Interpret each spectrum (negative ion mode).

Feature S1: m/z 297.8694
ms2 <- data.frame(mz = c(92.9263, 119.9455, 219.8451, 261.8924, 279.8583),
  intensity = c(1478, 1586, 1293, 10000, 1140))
Likely inorganic or metal-containing ion. Retention time: 18.7 min. Collision energy 25.

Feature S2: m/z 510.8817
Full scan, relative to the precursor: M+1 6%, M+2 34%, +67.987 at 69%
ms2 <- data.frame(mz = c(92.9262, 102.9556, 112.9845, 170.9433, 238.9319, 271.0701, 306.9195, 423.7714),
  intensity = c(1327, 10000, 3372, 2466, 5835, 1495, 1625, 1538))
Likely inorganic or metal-containing ion. Retention time: 18.6 min. Collision energy 25.

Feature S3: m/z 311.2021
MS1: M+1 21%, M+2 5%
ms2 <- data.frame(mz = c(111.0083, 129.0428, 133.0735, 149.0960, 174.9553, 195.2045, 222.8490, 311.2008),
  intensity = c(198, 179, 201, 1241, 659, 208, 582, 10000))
C21H27O2-; most likely C21H28O2 as [M-H]-. No structure assigned. Retention time: 18.6 min. Collision energy 25.

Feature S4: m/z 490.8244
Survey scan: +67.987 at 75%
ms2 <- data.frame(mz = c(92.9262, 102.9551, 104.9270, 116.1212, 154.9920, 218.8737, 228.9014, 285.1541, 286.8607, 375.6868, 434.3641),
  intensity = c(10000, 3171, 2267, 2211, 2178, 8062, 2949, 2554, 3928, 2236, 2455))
Likely inorganic or metal-containing ion. Retention time: 18.7 min. Collision energy 25.

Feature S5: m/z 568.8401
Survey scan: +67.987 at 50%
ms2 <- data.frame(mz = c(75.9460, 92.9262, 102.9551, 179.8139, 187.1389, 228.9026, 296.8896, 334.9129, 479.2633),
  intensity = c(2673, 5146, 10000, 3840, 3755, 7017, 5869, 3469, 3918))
Likely inorganic or metal-containing ion. Retention time: 18.8 min. Collision energy 25.

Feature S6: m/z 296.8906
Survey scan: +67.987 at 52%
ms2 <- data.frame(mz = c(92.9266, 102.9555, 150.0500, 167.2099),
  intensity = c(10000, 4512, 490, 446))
Probably not a sample metabolite as such: salt cluster ion, C3H3O6Cl2Na4-. Retention time: 18.6 min. Collision energy 25.

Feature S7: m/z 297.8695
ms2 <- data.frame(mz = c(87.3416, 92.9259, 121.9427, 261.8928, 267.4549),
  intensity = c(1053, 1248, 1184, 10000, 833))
Likely inorganic or metal-containing ion. Retention time: 18.8 min. Collision energy 25.

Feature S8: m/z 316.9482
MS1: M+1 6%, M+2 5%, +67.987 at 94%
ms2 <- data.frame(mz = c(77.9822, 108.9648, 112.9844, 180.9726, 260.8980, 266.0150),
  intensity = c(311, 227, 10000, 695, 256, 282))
Probably not a sample metabolite as such: salt cluster ion, C5HO6F6Na2-. This scan alone may not settle the call. Retention time: 18.4 min. Collision energy 25.

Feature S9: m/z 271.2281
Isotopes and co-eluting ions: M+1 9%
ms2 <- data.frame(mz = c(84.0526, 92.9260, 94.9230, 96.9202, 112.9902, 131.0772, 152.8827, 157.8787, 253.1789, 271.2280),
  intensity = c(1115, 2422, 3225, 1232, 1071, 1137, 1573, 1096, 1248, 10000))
Likely inorganic or metal-containing ion. Retention time: 18.8 min. Collision energy 25.

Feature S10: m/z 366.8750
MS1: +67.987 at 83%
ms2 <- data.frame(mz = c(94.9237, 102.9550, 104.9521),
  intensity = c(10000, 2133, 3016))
Likely inorganic or metal-containing ion. Retention time: 18.6 min. Collision energy 25.

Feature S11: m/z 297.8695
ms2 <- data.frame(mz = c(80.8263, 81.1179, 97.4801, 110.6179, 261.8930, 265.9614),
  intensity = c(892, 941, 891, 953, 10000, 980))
Likely inorganic or metal-containing ion. This scan alone may not settle the call. Retention time: 18.5 min. Collision energy 25.

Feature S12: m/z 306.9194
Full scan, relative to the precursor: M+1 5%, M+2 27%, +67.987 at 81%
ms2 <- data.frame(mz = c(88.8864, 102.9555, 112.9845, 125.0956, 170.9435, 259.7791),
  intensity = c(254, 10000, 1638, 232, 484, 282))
Probably not a sample metabolite as such: salt cluster ion, C4H4O8ClNa4-. This scan alone may not settle the call. Retention time: 18.6 min. Collision energy 25.

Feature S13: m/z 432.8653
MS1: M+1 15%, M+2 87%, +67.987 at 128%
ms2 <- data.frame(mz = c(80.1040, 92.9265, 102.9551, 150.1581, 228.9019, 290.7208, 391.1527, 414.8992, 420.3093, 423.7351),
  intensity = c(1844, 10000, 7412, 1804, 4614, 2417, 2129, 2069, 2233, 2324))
Likely inorganic or metal-containing ion. This scan alone may not settle the call. Retention time: 18.6 min. Collision energy 25.

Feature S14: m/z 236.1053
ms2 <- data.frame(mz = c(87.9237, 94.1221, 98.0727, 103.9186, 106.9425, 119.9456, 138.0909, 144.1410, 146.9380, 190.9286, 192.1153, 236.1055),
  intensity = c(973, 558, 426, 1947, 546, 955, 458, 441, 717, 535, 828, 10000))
Likely inorganic or metal-containing ion. The spectrum may be mixed. Retention time: 18.8 min. Collision energy 25.

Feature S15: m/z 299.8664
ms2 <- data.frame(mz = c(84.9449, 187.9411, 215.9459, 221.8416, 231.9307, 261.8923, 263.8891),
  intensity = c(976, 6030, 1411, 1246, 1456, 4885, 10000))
Likely inorganic or metal-containing ion. Retention time: 18.5 min. Collision energy 25.

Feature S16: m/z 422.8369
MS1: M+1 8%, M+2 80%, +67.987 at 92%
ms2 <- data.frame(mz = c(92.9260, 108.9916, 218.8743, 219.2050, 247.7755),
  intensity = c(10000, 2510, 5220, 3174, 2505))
Likely inorganic or metal-containing ion. Retention time: 18.5 min. Collision energy 25.

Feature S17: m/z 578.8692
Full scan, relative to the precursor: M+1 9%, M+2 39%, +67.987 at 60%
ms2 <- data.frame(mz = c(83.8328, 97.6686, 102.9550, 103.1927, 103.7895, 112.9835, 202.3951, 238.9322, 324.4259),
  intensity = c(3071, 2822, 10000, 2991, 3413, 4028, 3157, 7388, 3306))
Likely inorganic or metal-containing ion. This scan alone may not settle the call. Retention time: 18.6 min. Collision energy 25.

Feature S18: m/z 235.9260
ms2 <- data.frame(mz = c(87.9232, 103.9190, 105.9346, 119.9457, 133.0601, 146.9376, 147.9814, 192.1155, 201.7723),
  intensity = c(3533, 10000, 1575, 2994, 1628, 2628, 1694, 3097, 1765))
Likely inorganic or metal-containing ion. Retention time: 18.6 min. Collision energy 25.

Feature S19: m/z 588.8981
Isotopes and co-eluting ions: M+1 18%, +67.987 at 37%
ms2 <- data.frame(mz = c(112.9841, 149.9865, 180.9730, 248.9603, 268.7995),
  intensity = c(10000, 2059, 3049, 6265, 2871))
Likely inorganic or metal-containing ion. Retention time: 18.8 min. Collision energy 25.

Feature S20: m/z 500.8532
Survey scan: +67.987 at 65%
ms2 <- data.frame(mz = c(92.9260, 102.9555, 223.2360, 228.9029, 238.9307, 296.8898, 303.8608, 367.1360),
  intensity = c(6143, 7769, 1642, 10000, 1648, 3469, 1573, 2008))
Likely inorganic or metal-containing ion. Retention time: 18.5 min. Collision energy 25.

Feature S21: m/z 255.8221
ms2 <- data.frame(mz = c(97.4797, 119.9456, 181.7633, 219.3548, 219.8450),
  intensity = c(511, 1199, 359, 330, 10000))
Likely inorganic or metal-containing ion. This scan alone may not settle the call. Retention time: 18.5 min. Collision energy 25.

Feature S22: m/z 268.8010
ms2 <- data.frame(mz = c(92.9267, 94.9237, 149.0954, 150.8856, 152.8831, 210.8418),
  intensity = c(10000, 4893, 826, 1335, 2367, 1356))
Likely inorganic or metal-containing ion. The spectrum may be mixed. Retention time: 18.7 min. Collision energy 25.

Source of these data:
Species: Homo sapiens
Mass spectrometer: Thermo Q Exactive Orbitrap
Sample: blank or medium control
This injection: method: negative ion mode; material: renal cancer cells; strain: RCC4; extract: methanol-chloroform lipid extraction; medium: DMEM with 10% fetal bovine serum; genotype: control shRNA (shNC)
Project: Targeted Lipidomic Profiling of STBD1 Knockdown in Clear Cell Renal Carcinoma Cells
